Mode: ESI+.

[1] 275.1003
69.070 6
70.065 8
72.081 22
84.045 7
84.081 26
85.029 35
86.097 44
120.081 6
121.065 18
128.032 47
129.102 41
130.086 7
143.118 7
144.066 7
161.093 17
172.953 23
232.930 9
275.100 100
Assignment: Ion formula probably C12H16N2NaO4+. RT 0.7 min.
Fragment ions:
  69.070 C5H9+
  70.065 C4H8N+
  72.081 C4H10N+
  84.045 C4H6NO+
  84.081 C5H10N+
  85.029 C4H5O2+
  86.097 C5H12N+
  120.081 C8H10N+
  121.065 C8H9O+
  128.032 C3H7NNaO3+
  129.102 C6H13N2O+
  130.086 C6H12NO2+
  144.066 C6H10NO3+
  161.093 C6H13N2O3+
  275.100 precursor
